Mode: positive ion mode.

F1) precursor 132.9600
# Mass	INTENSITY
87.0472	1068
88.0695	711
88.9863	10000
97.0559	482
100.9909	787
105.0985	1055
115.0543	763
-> Reads as inorganic or metal-containing ion. A better scan would help confirm this. (p = 0.78). Elutes at 1.3 min.

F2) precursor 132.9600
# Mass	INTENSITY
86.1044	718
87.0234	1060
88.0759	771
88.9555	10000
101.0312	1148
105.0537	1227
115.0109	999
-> Reads as inorganic or metal-containing ion. A better scan would help confirm this. (p = 0.78). Elutes at 1.4 min.

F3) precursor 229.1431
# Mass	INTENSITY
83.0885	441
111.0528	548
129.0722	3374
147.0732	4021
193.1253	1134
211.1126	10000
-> The ion is C12H21O4+. A better scan would help confirm this. Some main peaks are unassigned, so the spectrum may be mixed. Elutes at 1.4 min.

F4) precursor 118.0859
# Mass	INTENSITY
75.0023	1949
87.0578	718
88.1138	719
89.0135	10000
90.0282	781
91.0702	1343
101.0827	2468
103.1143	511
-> Best ion formula, uncertain: C5H12NO2+. Some main peaks are unassigned, so the spectrum may be mixed. Elutes at 1.4 min.

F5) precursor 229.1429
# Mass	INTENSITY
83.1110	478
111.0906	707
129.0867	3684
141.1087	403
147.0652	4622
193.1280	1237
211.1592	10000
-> Best ion formula, uncertain: C12H21O4+. A better scan would help confirm this. Some main peaks are unassigned, so the spectrum may be mixed. Elutes at 1.4 min.

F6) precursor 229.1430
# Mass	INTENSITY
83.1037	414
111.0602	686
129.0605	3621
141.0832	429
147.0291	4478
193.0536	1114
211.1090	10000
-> Best ion formula, uncertain: C12H21O4+. A better scan would help confirm this. Some main peaks are unassigned, so the spectrum may be mixed. Elutes at 1.4 min.

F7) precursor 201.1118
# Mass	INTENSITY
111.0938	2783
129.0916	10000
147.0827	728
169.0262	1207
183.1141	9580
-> Best ion formula, uncertain: C10H17O4+. A better scan would help confirm this. Some main peaks are unassigned, so the spectrum may be mixed. Elutes at 1.4 min.

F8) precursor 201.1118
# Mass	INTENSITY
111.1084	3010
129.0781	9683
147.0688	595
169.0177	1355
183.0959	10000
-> Best ion formula, uncertain: C10H17O4+. A better scan would help confirm this. Some main peaks are unassigned, so the spectrum may be mixed. Elutes at 1.3 min.

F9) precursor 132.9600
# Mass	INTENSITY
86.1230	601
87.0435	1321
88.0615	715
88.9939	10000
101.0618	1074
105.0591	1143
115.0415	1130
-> Reads as inorganic or metal-containing ion. A better scan would help confirm this. (p = 0.78). Elutes at 1.3 min.

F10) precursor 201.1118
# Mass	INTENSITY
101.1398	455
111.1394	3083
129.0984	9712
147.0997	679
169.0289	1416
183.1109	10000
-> Best ion formula, uncertain: C10H17O4+. A better scan would help confirm this. Some main peaks are unassigned, so the spectrum may be mixed. Elutes at 1.3 min.

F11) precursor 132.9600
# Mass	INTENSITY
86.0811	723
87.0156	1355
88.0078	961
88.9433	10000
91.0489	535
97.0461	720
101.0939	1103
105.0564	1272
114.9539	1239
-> Reads as inorganic or metal-containing ion. A better scan would help confirm this. (p = 0.78). Elutes at 1.4 min.

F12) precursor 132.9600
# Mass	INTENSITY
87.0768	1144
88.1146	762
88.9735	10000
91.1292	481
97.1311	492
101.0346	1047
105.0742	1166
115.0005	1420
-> Reads as inorganic or metal-containing ion. A better scan would help confirm this. (p = 0.78). Elutes at 1.4 min.

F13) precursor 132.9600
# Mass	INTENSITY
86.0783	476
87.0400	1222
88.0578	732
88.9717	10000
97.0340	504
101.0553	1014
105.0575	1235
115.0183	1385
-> Reads as inorganic or metal-containing ion. A better scan would help confirm this. (p = 0.78). Elutes at 1.4 min.

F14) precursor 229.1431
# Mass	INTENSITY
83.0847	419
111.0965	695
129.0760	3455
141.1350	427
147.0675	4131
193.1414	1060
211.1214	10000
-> The ion is C12H21O4+. A better scan would help confirm this. Some main peaks are unassigned, so the spectrum may be mixed. Elutes at 1.4 min.

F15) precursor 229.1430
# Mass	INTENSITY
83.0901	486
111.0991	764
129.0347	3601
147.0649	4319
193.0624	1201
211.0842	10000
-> The ion is C12H21O4+. A better scan would help confirm this. Some main peaks are unassigned, so the spectrum may be mixed. Elutes at 1.4 min.

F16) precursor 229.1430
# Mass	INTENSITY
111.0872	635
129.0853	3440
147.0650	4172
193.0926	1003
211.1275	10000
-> Best ion formula, uncertain: C12H21O4+. A better scan would help confirm this. Some main peaks are unassigned, so the spectrum may be mixed. Elutes at 1.3 min.

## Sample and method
Species: Homo sapiens
Instrument: LTQ Orbitrap Velos (Thermo Scientific)
Run details: material: maternal plasma
Study: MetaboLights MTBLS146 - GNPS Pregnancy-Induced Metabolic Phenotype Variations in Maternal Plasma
